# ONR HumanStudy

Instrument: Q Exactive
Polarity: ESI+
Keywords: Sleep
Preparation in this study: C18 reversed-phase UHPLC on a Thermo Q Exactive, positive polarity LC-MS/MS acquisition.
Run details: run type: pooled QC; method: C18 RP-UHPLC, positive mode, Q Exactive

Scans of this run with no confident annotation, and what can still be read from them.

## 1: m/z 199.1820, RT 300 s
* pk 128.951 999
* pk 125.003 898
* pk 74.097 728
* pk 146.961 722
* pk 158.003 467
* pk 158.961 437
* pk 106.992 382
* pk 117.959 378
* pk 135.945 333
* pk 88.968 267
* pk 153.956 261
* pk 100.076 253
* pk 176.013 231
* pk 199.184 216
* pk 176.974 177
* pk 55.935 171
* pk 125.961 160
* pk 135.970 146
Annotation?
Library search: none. No formula scored well.

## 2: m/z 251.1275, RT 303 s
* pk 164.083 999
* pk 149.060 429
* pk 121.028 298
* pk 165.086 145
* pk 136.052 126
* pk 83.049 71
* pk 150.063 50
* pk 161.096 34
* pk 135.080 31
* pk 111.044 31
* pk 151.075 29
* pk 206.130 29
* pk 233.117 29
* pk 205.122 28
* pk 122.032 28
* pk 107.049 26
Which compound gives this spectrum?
C14H19O4+; most likely C14H18O4 as [M+H]+. No structure assigned.
Peak assignments: 83.049 C5H7O+; 121.028 C7H5O2+; 149.060 C9H9O2+

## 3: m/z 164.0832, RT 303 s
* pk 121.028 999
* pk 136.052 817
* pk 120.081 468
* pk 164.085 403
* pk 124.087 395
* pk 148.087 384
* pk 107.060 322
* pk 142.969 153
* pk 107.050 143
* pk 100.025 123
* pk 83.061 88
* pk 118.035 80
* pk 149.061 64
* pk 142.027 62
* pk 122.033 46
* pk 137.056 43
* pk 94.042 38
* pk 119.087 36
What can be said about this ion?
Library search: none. Formula candidates: C8H10N3O+ 0.14. Precursor loses C2H4 to 136.052.

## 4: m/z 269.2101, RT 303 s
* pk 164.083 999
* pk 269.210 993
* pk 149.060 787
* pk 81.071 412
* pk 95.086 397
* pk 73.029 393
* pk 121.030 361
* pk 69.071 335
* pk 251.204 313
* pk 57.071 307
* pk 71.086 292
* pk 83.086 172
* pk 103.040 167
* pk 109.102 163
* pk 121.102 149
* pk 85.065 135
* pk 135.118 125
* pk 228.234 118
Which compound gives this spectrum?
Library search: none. No formula scored well.

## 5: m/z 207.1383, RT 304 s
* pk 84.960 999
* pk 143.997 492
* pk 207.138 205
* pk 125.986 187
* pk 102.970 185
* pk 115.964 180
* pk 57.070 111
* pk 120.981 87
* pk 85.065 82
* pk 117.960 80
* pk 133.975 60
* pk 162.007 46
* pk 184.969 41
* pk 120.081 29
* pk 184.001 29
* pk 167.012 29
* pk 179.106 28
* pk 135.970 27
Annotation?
Ion formula probably C13H19O2+. The call may need more than this one scan. Much of the strong signal is not assigned to this ion.

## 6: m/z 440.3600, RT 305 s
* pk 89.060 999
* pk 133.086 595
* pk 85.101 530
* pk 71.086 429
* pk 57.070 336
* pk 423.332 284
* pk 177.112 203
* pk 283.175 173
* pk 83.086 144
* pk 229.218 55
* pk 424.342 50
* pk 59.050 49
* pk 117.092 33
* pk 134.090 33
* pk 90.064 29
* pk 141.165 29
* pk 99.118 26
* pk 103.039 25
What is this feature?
[M+NH4]+ of C22H46O7; a weak lead is CCCCCCCCCCOCCOCCOCCOCCOCCOCCO or something close to it. Likely class: Organooxygen compounds.
Peak assignments: 57.070 C4H9+; 59.050 C3H7O+; 71.086 C5H11+; 83.086 C6H11+; 85.101 C6H13+; 89.060 C4H9O2+; 133.086 C6H13O3+; 177.112 C8H17O4+; 229.218 C14H29O2+; 283.175 C12H27O7+; 423.332 C22H47O7+
Possible structures for C22H46O7 [M+NH4]+ (probability): CCCCCCCCCCOCCOCCOCCOCCOCCOCCO (63%); CC(C)CCCCCCCOCCOCCOCCOCCOCCOCCO (6%); none of these (31%)

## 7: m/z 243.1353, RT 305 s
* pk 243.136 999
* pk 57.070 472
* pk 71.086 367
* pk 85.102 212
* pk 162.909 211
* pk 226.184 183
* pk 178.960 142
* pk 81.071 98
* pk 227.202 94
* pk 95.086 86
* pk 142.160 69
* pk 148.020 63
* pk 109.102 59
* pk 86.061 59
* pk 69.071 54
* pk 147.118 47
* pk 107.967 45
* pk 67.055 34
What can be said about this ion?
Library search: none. Formula candidates: C11H19N2O4+ 0.10.

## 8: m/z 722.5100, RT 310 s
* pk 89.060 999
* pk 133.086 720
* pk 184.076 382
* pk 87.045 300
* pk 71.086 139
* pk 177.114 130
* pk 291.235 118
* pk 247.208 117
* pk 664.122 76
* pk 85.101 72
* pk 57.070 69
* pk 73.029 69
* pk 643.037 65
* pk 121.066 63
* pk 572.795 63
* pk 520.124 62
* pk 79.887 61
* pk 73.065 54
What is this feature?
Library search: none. No formula scored well.

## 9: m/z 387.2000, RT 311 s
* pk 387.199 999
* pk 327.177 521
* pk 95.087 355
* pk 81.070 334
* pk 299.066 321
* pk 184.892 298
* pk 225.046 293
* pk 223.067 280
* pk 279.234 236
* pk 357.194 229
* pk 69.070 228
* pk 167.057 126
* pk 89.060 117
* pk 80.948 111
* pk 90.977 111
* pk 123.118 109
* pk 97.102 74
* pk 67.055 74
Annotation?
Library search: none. No formula scored well. Precursor loses C2H4O2 to 327.177.

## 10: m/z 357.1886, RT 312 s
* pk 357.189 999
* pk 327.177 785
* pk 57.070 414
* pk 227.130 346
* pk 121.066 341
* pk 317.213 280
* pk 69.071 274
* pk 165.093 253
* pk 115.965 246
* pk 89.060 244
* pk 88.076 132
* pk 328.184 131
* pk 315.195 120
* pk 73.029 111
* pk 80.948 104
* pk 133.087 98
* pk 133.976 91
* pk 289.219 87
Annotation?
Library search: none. No formula scored well. Precursor loses CH2O to 327.177.

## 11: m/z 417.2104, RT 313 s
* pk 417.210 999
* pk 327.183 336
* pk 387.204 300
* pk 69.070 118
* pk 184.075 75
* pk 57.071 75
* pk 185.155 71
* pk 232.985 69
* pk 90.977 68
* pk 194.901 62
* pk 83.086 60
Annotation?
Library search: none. Formula candidates: C20H33O9+ 0.40.

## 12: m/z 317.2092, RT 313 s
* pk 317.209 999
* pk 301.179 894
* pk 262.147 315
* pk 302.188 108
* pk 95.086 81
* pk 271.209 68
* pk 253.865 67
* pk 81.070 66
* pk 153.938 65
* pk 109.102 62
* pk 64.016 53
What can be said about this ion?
Ion formula probably C18H30NaO3+.
Peak assignments: 81.070 C6H9+; 95.086 C7H11+; 109.102 C8H13+; 301.179 C17H26NaO3+; 317.209 C18H30NaO3+ precursor
Possible structures for C18H30O3 [M+Na]+ (probability): 3-tetradec-1-enyloxolane-2,5-dione, CCCCCCCCCCCCC=CC1CC(=O)OC1=O (10%); none of these (90%)

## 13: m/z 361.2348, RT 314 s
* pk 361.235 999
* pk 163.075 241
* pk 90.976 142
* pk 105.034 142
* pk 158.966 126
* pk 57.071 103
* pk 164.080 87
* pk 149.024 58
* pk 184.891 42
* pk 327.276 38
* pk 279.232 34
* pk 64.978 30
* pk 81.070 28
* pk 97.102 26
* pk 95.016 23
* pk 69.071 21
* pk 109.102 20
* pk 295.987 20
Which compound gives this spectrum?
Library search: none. No formula scored well.

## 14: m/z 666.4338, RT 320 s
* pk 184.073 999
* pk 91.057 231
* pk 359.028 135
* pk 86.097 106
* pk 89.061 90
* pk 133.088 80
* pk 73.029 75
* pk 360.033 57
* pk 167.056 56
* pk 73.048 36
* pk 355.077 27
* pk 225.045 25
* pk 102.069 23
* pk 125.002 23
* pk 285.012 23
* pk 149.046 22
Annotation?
Ion formula probably C33H65NO10P+. Likely class: Glycerophospholipids.
Peak assignments: 73.029 C3H5O2+; 86.097 C5H12N+; 89.061 C4H9O2+; 167.056 C5H11O6+; 184.073 C5H15NO4P+

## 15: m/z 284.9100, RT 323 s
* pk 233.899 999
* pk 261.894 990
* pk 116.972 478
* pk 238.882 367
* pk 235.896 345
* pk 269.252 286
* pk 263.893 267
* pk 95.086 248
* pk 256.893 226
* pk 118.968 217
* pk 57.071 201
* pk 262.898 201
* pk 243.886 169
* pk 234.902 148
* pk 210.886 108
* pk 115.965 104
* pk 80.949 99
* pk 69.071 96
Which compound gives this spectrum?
Reads as inorganic or metal-containing ion.

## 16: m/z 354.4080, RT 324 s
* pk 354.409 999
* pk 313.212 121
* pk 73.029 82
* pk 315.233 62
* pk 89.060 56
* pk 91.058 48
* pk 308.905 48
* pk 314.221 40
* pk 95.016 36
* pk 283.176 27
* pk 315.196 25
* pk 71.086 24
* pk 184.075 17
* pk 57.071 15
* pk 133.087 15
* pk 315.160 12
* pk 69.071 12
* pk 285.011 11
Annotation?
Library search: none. No formula scored well.

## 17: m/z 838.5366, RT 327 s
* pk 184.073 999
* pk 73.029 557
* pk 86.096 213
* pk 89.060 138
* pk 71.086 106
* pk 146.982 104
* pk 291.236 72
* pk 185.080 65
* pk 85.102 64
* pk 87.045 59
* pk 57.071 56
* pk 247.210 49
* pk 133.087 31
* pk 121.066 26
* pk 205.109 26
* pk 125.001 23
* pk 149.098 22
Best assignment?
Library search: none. No formula scored well.

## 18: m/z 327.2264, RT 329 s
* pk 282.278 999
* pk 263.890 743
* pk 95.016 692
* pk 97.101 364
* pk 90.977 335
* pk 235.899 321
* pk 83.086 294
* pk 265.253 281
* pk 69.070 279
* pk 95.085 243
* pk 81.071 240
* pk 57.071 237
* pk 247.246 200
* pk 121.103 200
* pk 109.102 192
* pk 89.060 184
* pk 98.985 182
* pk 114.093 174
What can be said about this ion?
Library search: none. No formula scored well.

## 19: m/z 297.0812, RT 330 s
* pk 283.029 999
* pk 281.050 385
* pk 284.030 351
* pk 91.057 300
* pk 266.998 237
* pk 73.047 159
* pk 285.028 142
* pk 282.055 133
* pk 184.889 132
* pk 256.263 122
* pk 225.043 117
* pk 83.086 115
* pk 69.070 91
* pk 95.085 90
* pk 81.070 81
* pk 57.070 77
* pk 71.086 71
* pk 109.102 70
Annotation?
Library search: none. No formula scored well.

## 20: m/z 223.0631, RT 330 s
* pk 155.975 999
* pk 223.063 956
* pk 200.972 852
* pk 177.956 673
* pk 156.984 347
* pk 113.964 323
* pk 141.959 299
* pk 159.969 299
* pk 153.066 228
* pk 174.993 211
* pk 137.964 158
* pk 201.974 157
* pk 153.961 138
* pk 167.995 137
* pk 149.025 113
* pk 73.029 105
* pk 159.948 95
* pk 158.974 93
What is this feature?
Reads as inorganic or metal-containing ion.

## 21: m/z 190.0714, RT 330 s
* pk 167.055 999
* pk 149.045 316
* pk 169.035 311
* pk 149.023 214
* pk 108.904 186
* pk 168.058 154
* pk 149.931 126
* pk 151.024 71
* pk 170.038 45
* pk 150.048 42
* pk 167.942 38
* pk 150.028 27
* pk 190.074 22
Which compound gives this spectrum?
Reads as siloxane background ion.

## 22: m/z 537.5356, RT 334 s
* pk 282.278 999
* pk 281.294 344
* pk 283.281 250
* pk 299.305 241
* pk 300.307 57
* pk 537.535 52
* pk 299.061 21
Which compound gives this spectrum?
[M+H]+ of C34H68N2O2; a weak lead is N-[2-(hexadecanoylamino)ethyl]hexadecanamide, CCCCCCCCCCCCCCCC(=O)NCCNC(=O)CCCCCCCCCCCCCCC or something close to it. Likely class: Fatty Acyls.
Peak assignments: 281.294 C18H37N2+; 282.278 C18H36NO+; 299.305 C18H39N2O+; 537.535 C34H69N2O2+ precursor
Possible structures for C34H68N2O2 [M+H]+ (probability): N-[2-(hexadecanoylamino)ethyl]hexadecanamide, CCCCCCCCCCCCCCCC(=O)NCCNC(=O)CCCCCCCCCCCCCCC (68%); none of these (32%)

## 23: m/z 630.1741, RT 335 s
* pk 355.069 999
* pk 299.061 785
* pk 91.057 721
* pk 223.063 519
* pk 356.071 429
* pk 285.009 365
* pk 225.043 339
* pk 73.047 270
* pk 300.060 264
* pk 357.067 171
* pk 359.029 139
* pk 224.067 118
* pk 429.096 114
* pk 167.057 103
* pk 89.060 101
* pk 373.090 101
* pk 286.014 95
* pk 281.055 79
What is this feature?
Reads as siloxane background ion.

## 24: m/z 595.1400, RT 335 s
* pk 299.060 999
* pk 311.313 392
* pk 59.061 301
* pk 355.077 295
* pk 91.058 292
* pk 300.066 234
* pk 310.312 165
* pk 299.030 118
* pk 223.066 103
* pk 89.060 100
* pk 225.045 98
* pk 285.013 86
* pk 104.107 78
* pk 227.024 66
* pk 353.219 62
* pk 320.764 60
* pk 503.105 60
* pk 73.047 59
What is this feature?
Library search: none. No formula scored well.

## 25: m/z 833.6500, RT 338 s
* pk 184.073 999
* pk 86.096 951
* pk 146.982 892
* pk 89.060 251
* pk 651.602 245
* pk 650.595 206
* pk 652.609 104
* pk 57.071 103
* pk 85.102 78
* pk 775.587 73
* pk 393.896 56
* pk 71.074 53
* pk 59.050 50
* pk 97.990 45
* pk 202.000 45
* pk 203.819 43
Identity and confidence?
Ion formula probably C47H91N2NaO6P+.
Peak assignments: 57.071 C4H9+; 59.050 C3H7O+; 85.102 C6H13+; 86.096 C5H12N+; 146.982 C2H5NaO4P+
